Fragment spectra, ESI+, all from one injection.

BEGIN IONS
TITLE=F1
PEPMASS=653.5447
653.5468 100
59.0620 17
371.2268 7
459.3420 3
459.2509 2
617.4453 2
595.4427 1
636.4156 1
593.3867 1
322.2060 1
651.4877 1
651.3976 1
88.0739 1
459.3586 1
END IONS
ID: Ion formula C38H73N2O6+; adduct and structure open. Another ion of the same compound would help confirm this. tR 155 s.

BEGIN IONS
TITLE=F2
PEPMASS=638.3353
621.3107 100 C33H51O7P2+
509.1844 28 C25H35O7P2+
565.2448 21
638.3358 15 precursor
453.1218 8 C21H27O7P2+
335.1756 5
279.1134 4
223.0524 4
END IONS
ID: Best ion formula, uncertain: C33H54NO7P2+. tR 306 s.
Candidates for C33H50O7P2 [M+NH4]+, with the chance of each: CC(C)(C)c1ccc(OP2OCC3(CO2)COP(=O)(Oc2ccc(C(C)(C)C)cc2C(C)(C)C)OC3)c(C(C)(C)C)c1 (0.39); something else (0.61)

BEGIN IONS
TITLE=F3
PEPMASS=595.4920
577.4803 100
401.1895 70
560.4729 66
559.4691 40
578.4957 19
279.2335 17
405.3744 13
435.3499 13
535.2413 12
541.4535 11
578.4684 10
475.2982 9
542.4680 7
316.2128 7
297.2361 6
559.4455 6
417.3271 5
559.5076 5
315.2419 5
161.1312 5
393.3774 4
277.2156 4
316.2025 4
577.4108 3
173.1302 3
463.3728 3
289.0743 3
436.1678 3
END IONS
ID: C36H67O6+; most likely C36H66O6 as [M+H]+. No structure assigned. tR 155 s.

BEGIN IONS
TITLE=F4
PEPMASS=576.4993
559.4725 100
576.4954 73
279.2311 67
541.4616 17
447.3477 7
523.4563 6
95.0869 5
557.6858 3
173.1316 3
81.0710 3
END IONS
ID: Candidate ion formulas, none certain: C36H66NO4+ 0.86. If right, neutral C36H62O4, [M+NH4]+. Assuming C36H66NO4+: peaks explained: 559.4725 C36H63O4+, 541.4616 C36H61O3+, 447.3477 C28H47O4+, 279.2311 C18H31O2+, 95.0869 C7H11+. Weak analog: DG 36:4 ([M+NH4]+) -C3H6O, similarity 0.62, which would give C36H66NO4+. tR 247 s.

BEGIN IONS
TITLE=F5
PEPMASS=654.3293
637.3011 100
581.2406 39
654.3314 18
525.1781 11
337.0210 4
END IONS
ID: Best ion formula, uncertain: C33H54NO8P2+. tR 184 s.

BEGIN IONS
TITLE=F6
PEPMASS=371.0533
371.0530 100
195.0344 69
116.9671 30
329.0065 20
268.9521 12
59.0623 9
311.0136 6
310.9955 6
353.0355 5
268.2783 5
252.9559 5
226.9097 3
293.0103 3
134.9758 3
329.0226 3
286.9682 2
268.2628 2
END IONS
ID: Reads as metal adduct ion. tR 310 s.

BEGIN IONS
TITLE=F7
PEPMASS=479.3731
479.3730 100 precursor
419.3505 41 C27H47O3+
461.3656 16 C29H49O4+
153.0552 12 C8H9O3+
293.2109 8 C18H29O3+
165.0902 5
265.1837 5
307.2292 5 C19H31O3+
391.3186 5
462.3725 4 C29H50O4+•
279.1951 4 C17H27O3+
335.2632 4
151.0745 4
321.2425 4 C20H33O3+
349.2740 3 C22H37O3+
179.1081 3 C11H15O2+
191.1038 3
237.1545 3
177.0903 3 C11H13O2+
243.1840 3
195.0383 3
71.0874 3
251.1681 3
223.1308 3
88.0751 2
462.4056 2
314.9808 2
125.0574 2
END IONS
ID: C29H51O5+; most likely C29H50O5 as [M+H]+. No structure assigned. tR 256 s.

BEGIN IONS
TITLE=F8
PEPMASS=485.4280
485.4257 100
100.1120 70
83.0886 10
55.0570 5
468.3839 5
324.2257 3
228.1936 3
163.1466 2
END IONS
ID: Small ions: 100.1120 C6H14N+. Candidate ion formulas, none certain: C28H57N2O4+ 0.13. tR 188 s.

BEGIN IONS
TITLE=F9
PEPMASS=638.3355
621.3091 100 C33H51O7P2+
509.1849 32 C25H35O7P2+
565.2482 24 C29H43O7P2+
638.3367 15 precursor
453.1228 10 C21H27O7P2+
335.1770 7
279.1144 6
223.0521 5 C11H12O3P+
271.2058 4 C19H27O+
END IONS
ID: Best ion formula, uncertain: C33H54NO7P2+. tR 284 s.
Candidates for C33H50O7P2 [M+NH4]+, with the chance of each: CC(C)(C)c1ccc(OP2OCC3(CO2)COP(=O)(Oc2ccc(C(C)(C)C)cc2C(C)(C)C)OC3)c(C(C)(C)C)c1 (0.39); something else (0.61)

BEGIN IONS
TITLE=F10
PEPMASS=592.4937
575.4656 100 C36H63O5+
557.4562 97 C36H61O4+
433.1508 33
592.4949 32 precursor
539.4484 28 C36H59O3+
279.2355 18
377.0940 17
521.4335 11 C36H57O2+
403.3555 9 C27H47O2+
387.3553 5
575.2934 5
463.3382 4
409.3346 4 C25H45O4+
475.3832 4
389.3419 4 C26H45O2+
511.4408 4
574.4470 3
265.2237 3
575.5157 3
END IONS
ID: C36H66NO5+; most likely C36H62O5 as [M+NH4]+. No structure assigned. tR 180 s.

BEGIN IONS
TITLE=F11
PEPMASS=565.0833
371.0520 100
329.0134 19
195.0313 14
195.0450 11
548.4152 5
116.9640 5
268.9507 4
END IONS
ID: Candidate ion formulas, none certain: C19H28NaO14P2+ 0.14. tR 196 s.

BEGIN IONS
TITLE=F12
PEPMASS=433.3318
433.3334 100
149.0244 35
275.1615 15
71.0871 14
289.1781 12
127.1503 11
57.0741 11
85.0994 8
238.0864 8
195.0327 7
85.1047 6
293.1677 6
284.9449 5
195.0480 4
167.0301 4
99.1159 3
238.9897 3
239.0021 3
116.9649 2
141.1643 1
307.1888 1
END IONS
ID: Best ion formula, uncertain: C27H45O4+. A better scan would help confirm this. tR 310 s.

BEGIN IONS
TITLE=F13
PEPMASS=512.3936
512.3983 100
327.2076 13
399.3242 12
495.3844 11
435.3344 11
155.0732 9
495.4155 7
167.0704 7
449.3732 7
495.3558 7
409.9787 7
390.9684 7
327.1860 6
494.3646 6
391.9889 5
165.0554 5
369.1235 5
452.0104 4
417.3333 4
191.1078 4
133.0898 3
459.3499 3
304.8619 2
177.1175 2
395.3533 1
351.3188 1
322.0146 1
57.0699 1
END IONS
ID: Best ion formula, uncertain: C29H54NO6+. tR 253 s.

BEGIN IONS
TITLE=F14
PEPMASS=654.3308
637.3048 100 C33H51O8P2+
581.2422 43 C29H43O8P2+
654.3317 17 precursor
525.1795 11 C25H35O8P2+
393.0872 3
END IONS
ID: Best ion formula, uncertain: C33H54NO8P2+. tR 169 s.
Candidates for C33H50O8P2 [M+NH4]+, with the chance of each: CC(C)(C)c1ccc(OP2(=O)OCC3(CO2)COP(=O)(Oc2ccc(C(C)(C)C)cc2C(C)(C)C)OC3)c(C(C)(C)C)c1 (0.38); something else (0.62)

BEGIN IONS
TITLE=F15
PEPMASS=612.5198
577.4812 100 C36H65O5+
595.4893 63
559.4684 48
279.2320 36 C18H31O2+
612.5195 20 precursor
435.3464 19
315.2538 18 C18H35O4+
297.2421 13 C18H33O3+
405.3732 13 C27H49O2+
391.3596 11 C26H47O2+
541.4637 7 C36H61O3+
421.3622 4
375.3631 3
263.2380 3
281.2497 3
403.3609 3
185.1169 3
END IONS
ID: C36H70NO6+; most likely C36H66O6 as [M+NH4]+. No structure assigned. tR 155 s.

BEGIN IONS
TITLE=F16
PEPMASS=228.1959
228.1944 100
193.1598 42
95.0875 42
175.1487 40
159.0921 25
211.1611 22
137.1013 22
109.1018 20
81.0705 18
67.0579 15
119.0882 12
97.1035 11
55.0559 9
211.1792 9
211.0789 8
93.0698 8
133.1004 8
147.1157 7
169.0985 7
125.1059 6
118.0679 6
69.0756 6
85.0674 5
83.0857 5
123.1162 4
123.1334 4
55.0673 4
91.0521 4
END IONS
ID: Losses from the precursor: H2O + NH3 to 193.1598. Small ions: 109.1018 C8H13+, 83.0857 C6H11+, 81.0705 C6H9+. tR 189 s.

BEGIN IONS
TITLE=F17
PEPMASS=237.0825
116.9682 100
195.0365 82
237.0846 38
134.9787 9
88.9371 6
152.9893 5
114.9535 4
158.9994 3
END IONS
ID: Probably not a sample metabolite as such: calcium adduct ion, CaC8H21O3S+. tR 176 s.

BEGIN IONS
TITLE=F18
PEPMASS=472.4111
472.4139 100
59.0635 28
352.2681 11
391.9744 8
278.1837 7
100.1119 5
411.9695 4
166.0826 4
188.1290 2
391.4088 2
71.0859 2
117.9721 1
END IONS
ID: Small ions: 100.1119 C6H14N+, 71.0859 C5H11+. tR 256 s.

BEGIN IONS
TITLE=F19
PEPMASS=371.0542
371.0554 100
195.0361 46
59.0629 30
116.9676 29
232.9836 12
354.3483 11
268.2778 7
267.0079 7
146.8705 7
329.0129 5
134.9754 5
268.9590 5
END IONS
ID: Reads as metal adduct ion. A better scan would help confirm this. tR 179 s.

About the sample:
Organism: Homo sapiens
Run details: time: about 3 weeks, before tenth ECT; clinical group: treatment-resistant depression; treatment: electroconvulsive therapy; material: blood plasma; method: QTOF positive mode
Project: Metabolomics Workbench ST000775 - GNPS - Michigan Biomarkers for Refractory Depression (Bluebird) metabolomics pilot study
